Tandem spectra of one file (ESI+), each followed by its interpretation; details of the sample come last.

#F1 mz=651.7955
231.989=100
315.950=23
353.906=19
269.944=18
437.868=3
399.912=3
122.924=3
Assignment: Likely inorganic or metal-containing ion. (p = 0.80). Retention time: 1.0 min.

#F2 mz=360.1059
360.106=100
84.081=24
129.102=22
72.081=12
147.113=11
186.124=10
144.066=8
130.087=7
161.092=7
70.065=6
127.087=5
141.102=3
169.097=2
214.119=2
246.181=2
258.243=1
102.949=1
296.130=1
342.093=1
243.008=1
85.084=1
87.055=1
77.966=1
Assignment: Small ions: 161.092 C6H13N2O3+, 147.113 C6H15N2O2+, 144.066 C6H10NO3+, 141.102 C7H13N2O+, 130.087 C6H12NO2+, 129.102 C6H13N2O+, 84.081 C5H10N+, 72.081 C4H10N+, 70.065 C4H8N+. Commonly read as 84.081 (lysine or pipecolate immonium), 70.065 (proline immonium), though other structures fit. No formula scored well. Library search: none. Retention time: 1.1 min.

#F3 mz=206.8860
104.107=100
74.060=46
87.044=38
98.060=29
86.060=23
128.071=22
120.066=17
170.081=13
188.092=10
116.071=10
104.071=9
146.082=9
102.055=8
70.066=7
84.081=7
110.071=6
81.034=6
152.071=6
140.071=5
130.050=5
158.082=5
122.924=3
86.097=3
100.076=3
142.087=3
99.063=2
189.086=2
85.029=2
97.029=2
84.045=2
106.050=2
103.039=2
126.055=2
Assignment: No formula scored well. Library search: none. Retention time: 1.1 min.

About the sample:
Organism: Solanum lycopersicum
Acquired on: Q Exactive
Study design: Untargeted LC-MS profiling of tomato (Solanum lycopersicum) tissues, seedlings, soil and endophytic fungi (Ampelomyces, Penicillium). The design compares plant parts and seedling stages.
Material: Mesocarp
Extract: methanol-water (1:1)
Method: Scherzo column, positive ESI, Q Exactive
Project: Tomato Endophyte Positive Mode
Tags: Tomato, Endophyte
